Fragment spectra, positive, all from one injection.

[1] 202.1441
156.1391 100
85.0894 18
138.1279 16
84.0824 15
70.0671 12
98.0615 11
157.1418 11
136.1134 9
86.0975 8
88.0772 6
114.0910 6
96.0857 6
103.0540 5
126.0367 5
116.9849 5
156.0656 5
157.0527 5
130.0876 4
C10H20NO3+; most likely C10H19NO3 as [M+H]+. No structure assigned. Elutes at 0.5 min.
Fragment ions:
86.0975 = C5H12N+
103.0540 = C8H7+ (loss of C2H13NO3)
114.0910 = C6H12NO+ (loss of C4H8O2)
130.0876 = C6H12NO2+ (loss of C4H8O)
136.1134 = C9H14N+ (loss of CH6O3)
138.1279 = C9H16N+ (loss of CH2O2 + H2O)
156.1391 = C9H18NO+ (loss of CH2O2)

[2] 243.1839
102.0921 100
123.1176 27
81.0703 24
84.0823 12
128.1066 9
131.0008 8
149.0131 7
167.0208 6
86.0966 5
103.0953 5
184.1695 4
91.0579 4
Low-mass fragments fit 123.1176 C9H15+, 102.0921 C5H12NO+, 81.0703 C6H9+. No formula scored well. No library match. Elutes at 1.7 min.

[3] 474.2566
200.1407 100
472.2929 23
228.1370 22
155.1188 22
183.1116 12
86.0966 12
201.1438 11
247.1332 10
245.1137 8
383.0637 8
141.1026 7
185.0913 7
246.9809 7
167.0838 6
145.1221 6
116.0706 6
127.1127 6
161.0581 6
Low-mass fragments fit 155.1188 C8H15N2O+, 141.1026 C7H13N2O+, 127.1127 C8H15O+, 116.0706 C5H10NO2+, 86.0966 C5H12N+. No formula scored well. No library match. Elutes at 1.7 min.

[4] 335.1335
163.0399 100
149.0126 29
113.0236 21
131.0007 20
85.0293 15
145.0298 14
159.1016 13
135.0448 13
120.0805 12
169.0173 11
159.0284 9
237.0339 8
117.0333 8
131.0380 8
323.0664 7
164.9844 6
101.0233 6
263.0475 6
Losses from the precursor: C6H8O6 to 159.1016. Low-mass fragments fit 113.0236 C5H5O3+, 101.0233 C4H5O3+, 85.0293 C4H5O2+. No formula scored well. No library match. Elutes at 2.1 min.

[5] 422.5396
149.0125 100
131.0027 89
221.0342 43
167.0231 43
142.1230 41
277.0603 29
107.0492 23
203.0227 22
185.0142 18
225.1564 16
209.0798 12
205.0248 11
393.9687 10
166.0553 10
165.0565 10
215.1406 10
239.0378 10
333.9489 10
Low-mass fragments fit 142.1230 C8H16NO+, 107.0492 C7H7O+. No formula scored well. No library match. Elutes at 1.6 min.

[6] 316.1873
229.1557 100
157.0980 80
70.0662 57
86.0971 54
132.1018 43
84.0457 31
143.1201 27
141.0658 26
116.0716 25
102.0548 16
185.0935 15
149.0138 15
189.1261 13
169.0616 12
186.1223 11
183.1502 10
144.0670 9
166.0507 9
C14H26N3O5+; most likely C14H25N3O5 as [M+H]+. No structure assigned. Elutes at 1.1 min.
Fragment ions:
70.0662 = C4H8N+
84.0457 = C4H6NO+
86.0971 = C5H12N+
102.0548 = C4H8NO2+
116.0716 = C5H10NO2+
132.1018 = C6H14NO2+
141.0658 = C6H9N2O2+
144.0670 = C6H10NO3+
157.0980 = C7H13N2O2+
166.0507 = C8H8NO3+
169.0616 = C7H9N2O3+
183.1502 = C10H19N2O+
185.0935 = C8H13N2O3+
189.1261 = C11H15N3+•
229.1557 = C11H21N2O3+ (loss of C3H5NO2)
Chance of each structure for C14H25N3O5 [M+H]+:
Ser-Pro-Ile, CCC(C)C(NC(=O)C1CCCN1C(=O)C(N)CO)C(=O)O, p=0.30
Ser-Pro-Leu, CC(C)CC(NC(=O)C1CCCN1C(=O)C(N)CO)C(=O)O, p=0.09
other, p=0.61

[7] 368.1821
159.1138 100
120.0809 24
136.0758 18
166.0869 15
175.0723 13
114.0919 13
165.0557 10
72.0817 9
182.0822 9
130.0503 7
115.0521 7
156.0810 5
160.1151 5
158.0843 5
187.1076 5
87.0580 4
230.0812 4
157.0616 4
Ion formula probably C17H26N3O6+. Elutes at 1.1 min.
Fragment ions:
72.0817 = C4H10N+
114.0919 = C6H12NO+
120.0809 = C8H10N+
130.0503 = C5H8NO3+
136.0758 = C8H10NO+
156.0810 = C11H10N+
159.1138 = C7H15N2O2+
165.0557 = C9H9O3+
166.0869 = C9H12NO2+
175.0723 = C6H11N2O4+
182.0822 = C9H12NO3+
187.1076 = C8H15N2O3+

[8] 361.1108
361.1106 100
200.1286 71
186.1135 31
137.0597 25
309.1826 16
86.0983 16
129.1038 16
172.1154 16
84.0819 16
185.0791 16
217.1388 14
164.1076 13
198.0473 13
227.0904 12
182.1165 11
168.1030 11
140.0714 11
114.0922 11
Losses from the precursor: C6H8O6 to 185.0791. Low-mass fragments fit 140.0714 C7H10NO2+, 114.0922 C6H12NO+. No formula scored well. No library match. Elutes at 1.3 min.

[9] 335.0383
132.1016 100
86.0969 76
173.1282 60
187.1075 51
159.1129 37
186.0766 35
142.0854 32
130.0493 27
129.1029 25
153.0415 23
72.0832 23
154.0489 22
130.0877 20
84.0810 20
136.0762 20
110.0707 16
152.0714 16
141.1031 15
Low-mass fragments fit 129.1029 C6H13N2O+, 86.0969 C5H12N+, 84.0810 C5H10N+. Commonly read as 86.0969 (leucine or isoleucine immonium), 84.0810 (lysine or pipecolate immonium), though other structures fit. No formula scored well. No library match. Elutes at 0.4 min.

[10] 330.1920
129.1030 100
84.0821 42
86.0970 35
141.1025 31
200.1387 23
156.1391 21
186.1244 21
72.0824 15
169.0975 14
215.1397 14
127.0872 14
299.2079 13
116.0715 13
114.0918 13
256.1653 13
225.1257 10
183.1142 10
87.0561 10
Low-mass fragments fit 169.0975 C8H13N2O2+, 156.1391 C9H18NO+, 141.1025 C7H13N2O+, 129.1030 C6H13N2O+, 127.0872 C6H11N2O+, 116.0715 C5H10NO2+, 114.0918 C6H12NO+, 87.0561 C3H7N2O+, 86.0970 C5H12N+. Commonly read as 86.0970 (leucine or isoleucine immonium), though other structures fit. No formula scored well. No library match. Elutes at 0.6 min.

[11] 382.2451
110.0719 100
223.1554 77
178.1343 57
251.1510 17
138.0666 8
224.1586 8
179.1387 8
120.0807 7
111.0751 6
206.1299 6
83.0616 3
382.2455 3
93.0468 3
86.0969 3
Tentatively CCC(C)C(NC(=O)C(NC(=O)C(N)Cc1cnc[nH]1)C(C)CC)C(=O)O or a related isomer (C18H31N5O4, [M+H]+). Likely class: Polypeptides. Elutes at 1.4 min.
Fragment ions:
110.0719 = C5H8N3+
120.0807 = C8H10N+
138.0666 = C6H8N3O+
178.1343 = C10H16N3+
206.1299 = C11H16N3O+
223.1554 = C11H19N4O+
251.1510 = C12H19N4O2+
382.2455 = C18H32N5O4+ (precursor)
Chance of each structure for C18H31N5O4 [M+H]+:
CC(C)CC(NC(=O)C(CC(C)C)NC(=O)C(N)Cc1cnc[nH]1)C(=O)O, p=0.16
CCC(C)C(NC(=O)C(CC(C)C)NC(=O)C(N)Cc1cnc[nH]1)C(=O)O, p=0.08
CCC(C)C(NC(=O)C(NC(=O)C(N)Cc1cnc[nH]1)C(C)CC)C(=O)O, p=0.08
CCC(C)C(NC(=O)C(N)Cc1cnc[nH]1)C(=O)NC(CC(C)C)C(=O)O, p=0.06
other, p=0.62

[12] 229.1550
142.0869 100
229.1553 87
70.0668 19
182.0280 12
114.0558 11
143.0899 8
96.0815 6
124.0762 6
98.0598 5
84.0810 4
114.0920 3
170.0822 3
Tentatively Tmap, CC(C(=O)N1CCCC1C(=O)[O-])[N+](C)(C)C (C11H21N2O3, [M]+). Elutes at 0.4 min.
Fragment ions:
96.0815 = C6H10N+
98.0598 = C5H8NO+
114.0558 = C5H8NO2+
124.0762 = C7H10NO+
142.0869 = C7H12NO2+ (loss of C4H9NO)
229.1553 = C11H21N2O3+ (precursor)
Chance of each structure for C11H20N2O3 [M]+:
Tmap, CC(C(=O)N1CCCC1C(=O)[O-])[N+](C)(C)C, p=0.65
other, p=0.35

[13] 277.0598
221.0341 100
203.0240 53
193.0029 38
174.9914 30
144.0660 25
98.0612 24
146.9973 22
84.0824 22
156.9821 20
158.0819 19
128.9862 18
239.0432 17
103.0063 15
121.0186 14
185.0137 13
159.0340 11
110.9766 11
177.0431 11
Likely metal adduct ion. Elutes at 1.6 min.

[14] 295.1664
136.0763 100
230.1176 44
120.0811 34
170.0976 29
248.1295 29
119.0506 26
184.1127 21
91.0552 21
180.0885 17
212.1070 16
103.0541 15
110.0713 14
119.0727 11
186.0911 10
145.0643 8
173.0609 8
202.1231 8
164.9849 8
Tentatively H-Tyr-Leu-OH, CC(C)CC(NC(=O)C(N)Cc1ccc(O)cc1)C(=O)O or a related isomer (C15H22N2O4, [M+H]+). Likely class: Carboxylic acids and derivatives. Elutes at 1.5 min.
Fragment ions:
91.0552 = C7H7+
103.0541 = C8H7+
119.0727 = C8H9N+•
120.0811 = C8H10N+
136.0763 = C8H10NO+
170.0976 = C12H12N+
184.1127 = C13H14N+
186.0911 = C12H12NO+
202.1231 = C13H16NO+ (loss of C2H7NO3)
212.1070 = C14H14NO+ (loss of CH9NO3)
230.1176 = C14H16NO2+ (loss of CH7NO2)
248.1295 = C14H18NO3+ (loss of CH5NO)

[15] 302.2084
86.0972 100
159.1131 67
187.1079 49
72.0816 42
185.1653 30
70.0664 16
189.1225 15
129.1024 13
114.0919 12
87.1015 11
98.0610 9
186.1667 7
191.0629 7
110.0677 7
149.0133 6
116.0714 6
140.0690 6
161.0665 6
Tentatively Val-Ala-Ile, CCC(C)C(NC(=O)C(C)NC(=O)C(N)C(C)C)C(=O)O or a related isomer (C14H27N3O4, [M+H]+). Elutes at 0.9 min.
Fragment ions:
72.0816 = C4H10N+
86.0972 = C5H12N+
98.0610 = C5H8NO+
114.0919 = C6H12NO+
116.0714 = C5H10NO2+
129.1024 = C6H13N2O+
159.1131 = C7H15N2O2+
185.1653 = C10H21N2O+
187.1079 = C8H15N2O3+

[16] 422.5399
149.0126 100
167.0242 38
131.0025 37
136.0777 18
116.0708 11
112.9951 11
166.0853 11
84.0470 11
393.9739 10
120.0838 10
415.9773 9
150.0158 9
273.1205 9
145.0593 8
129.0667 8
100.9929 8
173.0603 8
Low-mass fragments fit 129.0667 C5H9N2O2+, 116.0708 C5H10NO2+. No formula scored well. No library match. Elutes at 1.4 min.

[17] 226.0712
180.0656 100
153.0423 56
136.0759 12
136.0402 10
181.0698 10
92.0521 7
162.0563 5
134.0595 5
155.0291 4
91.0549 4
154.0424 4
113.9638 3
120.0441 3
Tentatively CC(Nc1cc(C(=O)O)ccc1O)C(=O)O or a related isomer (C10H11NO5, [M+H]+). Elutes at 1.6 min.
Fragment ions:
134.0595 = C8H8NO+ (loss of C2H4O4)
136.0402 = C7H6NO2+ (loss of C3H6O3)
136.0759 = C8H10NO+ (loss of C2H2O4)
153.0423 = C7H7NO3+•
162.0563 = C9H8NO2+ (loss of CH2O2 + H2O)
180.0656 = C9H10NO3+ (loss of CH2O2)
Chance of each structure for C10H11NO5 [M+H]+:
CC(Nc1cc(C(=O)O)ccc1O)C(=O)O, p=0.15
other, p=0.85

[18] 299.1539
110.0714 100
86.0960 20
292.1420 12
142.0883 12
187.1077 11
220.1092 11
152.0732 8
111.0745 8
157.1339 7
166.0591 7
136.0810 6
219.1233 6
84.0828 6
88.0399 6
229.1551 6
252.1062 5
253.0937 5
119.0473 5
Low-mass fragments fit 157.1339 C8H17N2O+, 110.0714 C5H8N3+, 88.0399 C3H6NO2+. Commonly read as 110.0714 (histidine immonium), though other structures fit. No formula scored well. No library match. Elutes at 1.4 min.

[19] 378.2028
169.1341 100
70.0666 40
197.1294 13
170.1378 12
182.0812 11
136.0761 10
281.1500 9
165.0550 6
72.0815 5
Tentatively Pro-Val-Tyr, CC(C)C(NC(=O)C1CCCN1)C(=O)NC(Cc1ccc(O)cc1)C(=O)O or a related isomer (C19H27N3O5, [M+H]+). Elutes at 1.6 min.
Fragment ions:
72.0815 = C4H10N+
136.0761 = C8H10NO+
165.0550 = C9H9O3+
169.1341 = C9H17N2O+
182.0812 = C9H12NO3+
197.1294 = C10H17N2O2+
281.1500 = C14H21N2O4+ (loss of C5H7NO)
Chance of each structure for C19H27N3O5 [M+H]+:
Pro-Val-Tyr, CC(C)C(NC(=O)C1CCCN1)C(=O)NC(Cc1ccc(O)cc1)C(=O)O, p=0.68
other, p=0.32

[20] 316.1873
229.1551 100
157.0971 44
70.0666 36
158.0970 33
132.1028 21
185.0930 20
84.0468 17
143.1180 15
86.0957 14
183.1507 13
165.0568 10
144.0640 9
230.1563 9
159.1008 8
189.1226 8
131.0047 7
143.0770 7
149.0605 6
C14H26N3O5+; most likely C14H25N3O5 as [M+H]+. No structure assigned. Elutes at 1.1 min.
Fragment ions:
132.1028 = C6H14NO2+
143.1180 = C7H15N2O+
149.0605 = C9H9O2+
157.0971 = C7H13N2O2+
158.0970 = C11H12N+
183.1507 = C10H19N2O+
185.0930 = C8H13N2O3+
229.1551 = C11H21N2O3+ (loss of C3H5NO2)
Chance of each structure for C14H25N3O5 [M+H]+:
Ser-Pro-Ile, CCC(C)C(NC(=O)C1CCCN1C(=O)C(N)CO)C(=O)O, p=0.30
Ser-Pro-Leu, CC(C)CC(NC(=O)C1CCCN1C(=O)C(N)CO)C(=O)O, p=0.09
other, p=0.61

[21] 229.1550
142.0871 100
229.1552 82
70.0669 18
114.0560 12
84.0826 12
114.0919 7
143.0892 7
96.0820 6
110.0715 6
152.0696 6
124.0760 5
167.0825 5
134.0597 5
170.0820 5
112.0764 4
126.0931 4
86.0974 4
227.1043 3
Tentatively Tmap, CC(C(=O)N1CCCC1C(=O)[O-])[N+](C)(C)C (C11H21N2O3, [M]+). Elutes at 0.3 min.
Fragment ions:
96.0820 = C6H10N+
112.0764 = C6H10NO+
114.0560 = C5H8NO2+
114.0919 = C6H12NO+
124.0760 = C7H10NO+
134.0597 = C8H8NO+ (loss of C3H13NO2)
142.0871 = C7H12NO2+ (loss of C4H9NO)
167.0825 = C8H11N2O2+ (loss of C3H10O)
170.0820 = C8H12NO3+ (loss of C3H9N)
229.1552 = C11H21N2O3+ (precursor)
Chance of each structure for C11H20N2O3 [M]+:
Tmap, CC(C(=O)N1CCCC1C(=O)[O-])[N+](C)(C)C, p=0.57
other, p=0.43

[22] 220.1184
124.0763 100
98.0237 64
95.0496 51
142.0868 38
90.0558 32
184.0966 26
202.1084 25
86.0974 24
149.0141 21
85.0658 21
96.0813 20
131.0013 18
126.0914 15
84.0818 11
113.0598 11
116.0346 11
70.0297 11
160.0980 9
Tentatively pantothenic acid, CC(C)(CO)C(O)C(=O)NCCC(=O)O (C9H17NO5, [M+H]+). Elutes at 0.6 min.
Fragment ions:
70.0297 = C3H4NO+
84.0818 = C5H10N+
85.0658 = C5H9O+
86.0974 = C5H12N+
90.0558 = C3H8NO2+
95.0496 = C6H7O+
96.0813 = C6H10N+
98.0237 = C4H4NO2+
113.0598 = C6H9O2+
116.0346 = C4H6NO3+
124.0763 = C7H10NO+ (loss of C2H8O4)
126.0914 = C7H12NO+ (loss of C2H6O4)
142.0868 = C7H12NO2+ (loss of C2H6O3)
160.0980 = C7H14NO3+ (loss of C2H4O2)
184.0966 = C9H14NO3+ (loss of 2 H2O)
202.1084 = C9H16NO4+ (loss of H2O)
Chance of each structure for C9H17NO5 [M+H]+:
pantothenic acid, CC(C)(CO)C(O)C(=O)NCCC(=O)O, p=0.64
3-[(3,5-dihydroxy-3-methylpentanoyl)amino]propanoic acid, CC(O)(CCO)CC(=O)NCCC(=O)O, p=0.08
3-[(2,4-dihydroxy-4-methylpentanoyl)amino]propanoic acid, CC(C)(O)CC(O)C(=O)NCCC(=O)O, p=0.04
3-[(2,5-dihydroxy-4-methylpentanoyl)amino]propanoic acid, CC(CO)CC(O)C(=O)NCCC(=O)O, p=0.04
other, p=0.20

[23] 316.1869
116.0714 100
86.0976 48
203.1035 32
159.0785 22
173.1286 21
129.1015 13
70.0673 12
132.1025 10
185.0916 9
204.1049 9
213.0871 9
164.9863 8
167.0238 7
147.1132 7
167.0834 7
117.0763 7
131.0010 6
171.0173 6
C14H26N3O5+; most likely C14H25N3O5 as [M+H]+. No structure assigned. This scan alone may not settle the call. Elutes at 1.0 min.
Fragment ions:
86.0976 = C5H12N+
116.0714 = C5H10NO2+
132.1025 = C6H14NO2+
147.1132 = C6H15N2O2+
173.1286 = C8H17N2O2+
203.1035 = C8H15N2O4+
213.0871 = C9H13N2O4+
Chance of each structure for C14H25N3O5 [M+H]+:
Ser-Pro-Ile, CCC(C)C(NC(=O)C1CCCN1C(=O)C(N)CO)C(=O)O, p=0.27
Ser-Pro-Leu, CC(C)CC(NC(=O)C1CCCN1C(=O)C(N)CO)C(=O)O, p=0.08
other, p=0.65

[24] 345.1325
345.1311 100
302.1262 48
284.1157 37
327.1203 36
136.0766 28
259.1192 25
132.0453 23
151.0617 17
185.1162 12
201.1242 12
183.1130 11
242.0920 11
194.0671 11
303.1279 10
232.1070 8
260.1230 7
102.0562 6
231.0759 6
Losses from the precursor: HNCO to 302.1262. Low-mass fragments fit 151.0617 C6H7N4O+, 136.0766 C8H10NO+. Commonly read as 136.0766 (tyrosine immonium), though other structures fit. No formula scored well. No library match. Elutes at 1.0 min.

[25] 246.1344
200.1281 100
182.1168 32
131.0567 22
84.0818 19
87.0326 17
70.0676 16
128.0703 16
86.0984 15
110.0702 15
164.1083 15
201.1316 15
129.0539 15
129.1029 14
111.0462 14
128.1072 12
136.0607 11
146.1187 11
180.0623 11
Ion formula probably C11H20NO5+. Elutes at 0.4 min.
Fragment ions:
84.0818 = C5H10N+
128.0703 = C6H10NO2+
128.1072 = C7H14NO+
136.0607 = C4H10NO4+
146.1187 = C7H16NO2+
164.1083 = C10H14NO+ (loss of CH6O4)
200.1281 = C10H18NO3+ (loss of CH2O2)

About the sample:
Organism: Malus domestica
Mass spectrometer: maXis
Study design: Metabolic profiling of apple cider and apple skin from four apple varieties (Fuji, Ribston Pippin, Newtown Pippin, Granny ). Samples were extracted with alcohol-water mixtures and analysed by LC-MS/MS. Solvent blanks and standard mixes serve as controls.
Strain: Ribston Pippin
Material: apple cider
Tags: apple cider
